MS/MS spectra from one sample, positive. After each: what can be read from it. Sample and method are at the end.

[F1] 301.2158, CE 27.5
55.0550 15 C4H7+
67.0549 31 C5H7+
69.0705 20 C5H9+
79.0548 37 C6H7+
81.0341 100 C5H5O+
81.0705 53 C6H9+
91.0546 37 C7H7+
93.0703 62 C7H9+
95.0496 35 C6H7O+
95.0859 42 C7H11+
97.0652 12 C6H9O+
105.0701 43 C8H9+
107.0495 21 C7H7O+
107.0858 30 C8H11+
109.0650 11 C7H9O+
109.1014 40 C8H13+
111.0807 64 C7H11O+
117.0701 12 C9H9+
119.0855 23 C9H11+
121.0651 13 C8H9O+
121.1013 32 C9H13+
123.0805 18 C8H11O+
123.1168 15 C9H15+
131.0854 22 C10H11+
133.1012 23 C10H13+
135.0803 56 C9H11O+
135.1166 16 C10H15+
137.0961 38 C9H13O+
139.1118 12 C9H15O+
145.1010 22 C11H13+
147.1168 14 C11H15+
149.0960 40 C10H13O+
163.1113 14 C11H15O+
165.1272 21 C11H17O+
258.0523 12
301.2161 54 C20H29O2+ precursor
Annotation: C20H29O2+; most likely C20H28O2 as [M+H]+. No structure assigned. Confidence 0.83.

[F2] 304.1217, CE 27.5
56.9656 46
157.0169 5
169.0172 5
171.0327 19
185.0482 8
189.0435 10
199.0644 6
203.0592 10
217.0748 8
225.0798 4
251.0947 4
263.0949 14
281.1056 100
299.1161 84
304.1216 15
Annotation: Probably not a sample metabolite as such: calcium adduct ion, CaC15H22NO3+. Confidence 0.71.

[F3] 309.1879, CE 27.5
55.0550 26 C4H7+
57.0707 13 C4H9+
67.0549 52 C5H7+
69.0706 33 C5H9+
79.0548 44 C6H7+
81.0705 100 C6H9+
83.0860 19 C6H11+
91.0547 41 C7H7+
93.0703 45 C7H9+
95.0496 12 C6H7O+
95.0860 40 C7H11+
97.0110 13 C5H5S+
105.0701 41 C8H9+
107.0494 12 C7H7O+
107.0858 26 C8H11+
109.0650 17 C7H9O+
109.1014 21 C8H13+
111.0265 23 C6H7S+
111.0805 10 C7H11O+
115.0579 31 C6H11S+
119.0856 28 C9H11+
121.1015 19 C9H13+
123.0807 10 C8H11O+
123.1169 9 C9H15+
125.0423 14 C7H9S+
131.0855 19 C10H11+
133.1012 25 C10H13+
135.1165 11 C10H15+
139.0578 23 C8H11S+
145.1013 15 C11H13+
147.1166 18 C11H15+
159.1166 12 C12H15+
163.1116 20 C11H15O+
275.2006 31 C18H27O2+ (loss of H2S)
291.1721 16
309.1876 70 C18H29O2S+ precursor
Annotation: Tentative composition C18H29O2S+. Confidence 0.88.

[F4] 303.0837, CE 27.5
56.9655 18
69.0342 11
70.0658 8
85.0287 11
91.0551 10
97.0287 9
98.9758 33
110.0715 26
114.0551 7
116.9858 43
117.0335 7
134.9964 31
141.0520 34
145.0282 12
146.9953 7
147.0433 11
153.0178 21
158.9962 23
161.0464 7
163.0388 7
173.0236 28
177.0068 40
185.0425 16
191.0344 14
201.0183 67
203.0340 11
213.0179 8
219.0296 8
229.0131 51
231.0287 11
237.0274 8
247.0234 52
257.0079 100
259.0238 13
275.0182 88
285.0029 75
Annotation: Likely metal adduct ion. Confidence 0.59.

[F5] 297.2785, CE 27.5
55.0550 17 C4H7+
57.0707 13 C4H9+
59.0500 5 C3H7O+
67.0550 12 C5H7+
69.0706 100 C5H9+
71.0863 6 C5H11+
79.0547 6 C6H7+
81.0705 32 C6H9+
83.0861 19 C6H11+
85.0654 5 C5H9O+
93.0703 12 C7H9+
95.0860 30 C7H11+
97.1015 7 C7H13+
107.0859 12 C8H11+
109.1015 19 C8H13+
111.1171 16 C8H15+
121.1012 9 C9H13+
123.1170 10 C9H15+
135.1167 7 C10H15+
137.1323 7 C10H17+
139.1116 6 C9H15O+
149.1325 8 C11H17+
153.0182 8
200.0729 5
279.2673 8 C19H35O+ (loss of H2O)
297.2784 31 C19H37O2+ precursor
Annotation: C19H37O2+; most likely C19H36O2 as [M+H]+. No structure assigned. Confidence 0.74.

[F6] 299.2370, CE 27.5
67.0551 19 C5H7+
72.9379 17
79.0549 13 C6H7+
81.0705 48 C6H9+
85.0655 28 C5H9O+
90.9481 17
91.0548 20 C7H7+
93.0704 25 C7H9+
95.0861 29 C7H11+
98.9756 13
105.0703 33 C8H9+
107.0858 22 C8H11+
109.1015 18 C8H13+
116.9863 16
119.0857 25 C9H11+
131.0855 25 C10H11+
133.1013 26 C10H13+
143.0856 12 C11H11+
145.1012 19 C11H13+
147.1169 19 C11H15+
149.1326 14 C11H17+
157.1013 12 C12H13+
159.1169 26 C12H15+
161.1325 24 C12H17+
171.1173 14 C13H15+
173.1325 12 C13H17+
177.0071 15
185.1329 12 C14H17+
189.1275 12 C13H17O+
199.1483 12 C15H19+
255.0675 12
273.0783 100
281.2261 37 C21H29+ (loss of H2O)
285.0786 19
296.0947 11
299.2369 45 C21H31O+ precursor
Annotation: The ion is C21H31O+. Class: Steroids and steroid derivatives. Confidence 0.99.
Structure candidates, most likely first: 24% CC(=O)C1CCC2C3C=CC4=CCCCC4(C)C3CCC12C as [M+H]+; 10% 5beta-pregnan-3,20-dione, CC(=O)C1CCC2C3CCC4CC(=O)CCC4(C)C3CCC12C as [M+H-H2O]+; 66% other

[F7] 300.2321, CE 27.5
105.0702 50 C8H9+
136.1120 8 C9H14N+
184.1119 4 C13H14N+
226.1588 6 C16H20N+ (loss of C4H10O)
256.2059 100 C18H26N+ (loss of C2H4O)
300.2320 73 C20H30NO+ precursor
Annotation: Tentative composition C20H30NO+. Confidence 0.73.

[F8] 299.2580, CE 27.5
55.0550 13 C4H7+
67.0550 17 C5H7+
69.0706 22 C5H9+
72.9378 9
79.0549 15 C6H7+
81.0705 35 C6H9+
83.0861 20 C6H11+
85.0655 8 C5H9O+
91.0548 33 C7H7+
93.0704 26 C7H9+
95.0860 56 C7H11+
98.9758 10
105.0702 28 C8H9+
107.0859 24 C8H11+
109.1016 23 C8H13+
113.0965 9 C7H13O+
116.0623 8
119.0493 9
119.0857 25 C9H11+
121.1014 19 C9H13+
123.1172 10 C9H15+
129.0700 11
131.0856 45 C10H11+
133.1012 13 C10H13+
135.1170 10 C10H15+
137.0961 8 C9H13O+
147.1168 8 C11H15+
149.1325 19 C11H17+
159.0805 100
159.1165 9 C12H15+
161.1326 12 C12H17+
177.0072 11
245.2264 11 C18H29+ (loss of 3 H2O)
273.0782 50
281.1897 22
285.0775 8
Annotation: Tentative composition C18H35O3+. Confidence 0.86.

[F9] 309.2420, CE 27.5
55.0551 20 C4H7+
57.0342 46 C3H5O+
67.0549 86 C5H7+
69.0705 33 C5H9+
70.0406 38
71.0862 45 C5H11+
79.0548 62 C6H7+
81.0705 100 C6H9+
83.0498 19 C5H7O+
83.0860 14 C6H11+
91.0546 37 C7H7+
93.0703 90 C7H9+
95.0497 18 C6H7O+
95.0860 76 C7H11+
97.0654 16 C6H9O+
97.1013 15 C7H13+
99.0809 35 C6H11O+
105.0703 28 C8H9+
107.0858 72 C8H11+
109.1013 30 C8H13+
119.0860 21 C9H11+
121.1012 52 C9H13+
123.1170 12 C9H15+
131.0858 15 C10H11+
133.1009 17 C10H13+
135.1167 41 C10H15+
137.0959 15 C9H13O+
145.1007 20 C11H13+
147.1169 19 C11H15+
149.1330 14 C11H17+
151.1114 22 C10H15O+
161.1328 15 C12H17+
179.1431 77 C12H19O+
183.8270 12
187.1474 15
277.2159 56 C18H29O2+ (loss of CH4O)
Annotation: Tentatively the lipid FA 18:3;O methyl ester (C19H32O3, [M+H]+). Confidence 0.62.

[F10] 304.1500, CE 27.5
56.0503 11 C3H6N+
58.0659 4 C3H8N+
61.0293 5 C2H5O2+
70.0659 14 C4H8N+
85.0290 4 C4H5O2+
86.0606 16 C4H8NO+
100.0397 5 C4H6NO2+
102.0552 8 C4H8NO2+
114.0552 48 C5H8NO2+ (piece *CN1CCC1C(=O)O)
124.0758 5 C7H10NO+
141.1022 10 C7H13N2O+
142.0864 6 C7H12NO2+
157.0973 6 C7H13N2O2+
185.0920 100 C8H13N2O3+
186.0760 5 C8H12NO4+ (piece *C(CCN1CCC1C(=O)O)C(=O)O)
240.1345 4 C11H18N3O3+ (loss of CH2O2 + H2O)
286.1394 44 C12H20N3O5+ (loss of H2O)
304.1497 9 C12H22N3O6+ precursor
Annotation: Likely Nicotianamine, NC(CCNC(CCN1CCC1C(=O)O)C(=O)O)C(=O)O (C12H21N3O6, [M+H]+). Confidence 0.74.
Structure candidates for C12H21N3O6 [M+H]+, most likely first: 74% Nicotianamine, NC(CCNC(CCN1CCC1C(=O)O)C(=O)O)C(=O)O; 26% other

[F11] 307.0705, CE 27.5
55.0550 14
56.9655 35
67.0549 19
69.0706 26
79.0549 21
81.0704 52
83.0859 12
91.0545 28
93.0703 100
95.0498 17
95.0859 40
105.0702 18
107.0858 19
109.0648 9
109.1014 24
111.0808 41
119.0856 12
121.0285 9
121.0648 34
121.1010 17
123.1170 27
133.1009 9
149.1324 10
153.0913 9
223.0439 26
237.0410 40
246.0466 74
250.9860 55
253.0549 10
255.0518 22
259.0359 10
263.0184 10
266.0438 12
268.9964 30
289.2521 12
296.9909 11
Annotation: By mass alone: 153.0913 C9H13O2+, 121.0648 C8H9O+, 111.0808 C7H11O+, 109.0648 C7H9O+, 105.0702 C8H9+, 95.0859 C7H11+, 93.0703 C7H9+, 91.0545 C7H7+, 83.0859 C6H11+, 81.0704 C6H9+. Possible markers: 91.0545 (benzyl or tropylium). No formula scored well. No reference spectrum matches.

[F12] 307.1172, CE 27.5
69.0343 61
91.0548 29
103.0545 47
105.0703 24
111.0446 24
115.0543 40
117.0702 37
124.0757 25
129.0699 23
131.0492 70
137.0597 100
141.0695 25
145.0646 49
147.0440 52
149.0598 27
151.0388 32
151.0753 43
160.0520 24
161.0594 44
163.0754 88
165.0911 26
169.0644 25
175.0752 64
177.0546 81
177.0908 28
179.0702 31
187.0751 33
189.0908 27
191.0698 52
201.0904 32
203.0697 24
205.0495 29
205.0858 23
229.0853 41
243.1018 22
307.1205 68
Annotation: Precursor loses CH2O2 + H2O to 243.1018, C5H8O4 to 175.0752, C6H10O4 to 161.0594, C6H10O5 to 145.0646. Candidate ion formulas, none certain: C16H19O6+ 0.88. If C16H19O6+: fragment formulas: 243.1018 C15H15O3+, 229.0853 C14H13O3+, 205.0858 C12H13O3+, 205.0495 C11H9O4+, 203.0697 C12H11O3+, 201.0904 C13H13O2+, 191.0698 C11H11O3+, 189.0908 C12H13O2+, 187.0751 C12H11O2+, 179.0702 C10H11O3+, 177.0908 C11H13O2+, 177.0546 C10H9O3+, 175.0752 C11H11O2+, 169.0644 C12H9O+, 165.0911 C10H13O2+, 163.0754 C10H11O2+, 161.0594 C10H9O2+, 151.0753 C9H11O2+, 151.0388 C8H7O3+, 149.0598 C9H9O2+, 147.0440 C9H7O2+, 145.0646 C10H9O+, 141.0695 C11H9+, 137.0597 C8H9O2+, 131.0492 C9H7O+, 129.0699 C10H9+, 117.0702 C9H9+, 115.0543 C9H7+, 111.0446 C6H7O2+, 105.0703 C8H9+, 103.0545 C8H7+, 91.0548 C7H7+, 69.0343 C4H5O+. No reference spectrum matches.

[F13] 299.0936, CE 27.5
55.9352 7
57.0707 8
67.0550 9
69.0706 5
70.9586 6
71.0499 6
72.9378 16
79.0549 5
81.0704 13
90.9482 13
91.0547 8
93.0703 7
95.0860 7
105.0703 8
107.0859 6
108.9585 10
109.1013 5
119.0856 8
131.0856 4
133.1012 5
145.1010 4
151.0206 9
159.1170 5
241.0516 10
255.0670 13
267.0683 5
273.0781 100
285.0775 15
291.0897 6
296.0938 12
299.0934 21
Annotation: Probably not a sample metabolite as such: iron adduct ion, FeC13H23O4+. Confidence 0.69.

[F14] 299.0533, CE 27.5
55.0187 4 C3H3O+
68.9977 2 C3HO2+
81.0341 1 C5H5O+
135.0440 3 C8H7O2+
137.0232 10 C7H5O3+
141.0180 10 C6H5O4+
153.0181 2 C7H5O4+
165.0181 30 C8H5O4+
183.0286 36 C8H7O5+
299.0544 100 C16H11O6+ precursor
Annotation: Tentative composition C16H11O6+. Confidence 0.67.

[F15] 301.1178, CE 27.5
67.0186 7 C4H3O+
68.9978 9 C3HO2+
81.0705 9 C6H9+
91.0546 6 C7H7+
93.0704 7 C7H9+
105.0701 8 C8H9+
107.0859 6 C8H11+
110.0365 20 C6H6O2+•
119.0857 7 C9H11+
126.0309 6
137.0233 34 C7H5O3+
153.0182 18 C7H5O4+
171.0440 6 C11H7O2+
193.0130 19
200.0465 16 C12H8O3+•
203.0337 15 C11H7O4+ (loss of C5H10N2)
204.0419 7
210.0912 6 C14H12NO+ (loss of C2H5NO3)
211.0858 6 C13H11N2O+ (loss of C3H6O3)
212.0919 9 C10H14NO4+ (loss of C6H3N)
217.0495 15 C12H9O4+ (loss of C4H8N2)
227.0333 10 C13H7O4+ (loss of C3H10N2)
227.1175 29 C14H15N2O+ (loss of C2H2O3)
228.0413 44 C13H8O4+•
229.0493 24 C13H9O4+ (loss of C3H8N2)
240.0889 14 C14H12N2O2+•
241.0975 13 C14H13N2O2+ (loss of C2H4O2)
245.0442 29
255.0286 11
255.1125 100 C15H15N2O2+ (loss of CH2O2)
256.0359 6
257.0442 15
273.0386 15
274.0467 35
283.1076 26 C16H15N2O3+ (loss of H2O)
285.0390 17
Annotation: C16H17N2O4+; most likely C16H16N2O4 as [M+H]+. No structure assigned. Confidence 0.76.

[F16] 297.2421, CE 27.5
55.0549 16 C4H7+
57.0706 19 C4H9+
67.0550 32 C5H7+
69.0706 34 C5H9+
70.0739 12
71.0863 100 C5H11+
79.0548 15 C6H7+
81.0704 44 C6H9+
83.0861 11 C6H11+
91.0547 18 C7H7+
93.0703 18 C7H9+
95.0860 34 C7H11+
97.0656 8 C6H9O+
99.0808 83 C6H11O+
105.0701 17 C8H9+
107.0857 14 C8H11+
109.1015 10 C8H13+
116.9860 10
119.0858 15 C9H11+
121.1013 13 C9H13+
123.1170 9 C9H15+
131.0850 7 C10H11+
134.9963 10
135.1166 9 C10H15+
137.1331 6 C10H17+
147.1168 36 C11H15+
153.1276 8 C10H17O+
163.1113 6 C11H15O+
163.1480 16 C12H19+
165.1279 10 C11H17O+
200.0730 10
243.2114 9 C18H27+ (loss of 3 H2O)
261.2221 12 C18H29O+ (loss of 2 H2O)
274.9737 8
279.2316 49 C18H31O2+ (loss of H2O)
292.9869 11
Annotation: Tentatively the lipid FA 18:2;O (C18H32O3, [M+H]+). Confidence 0.59.
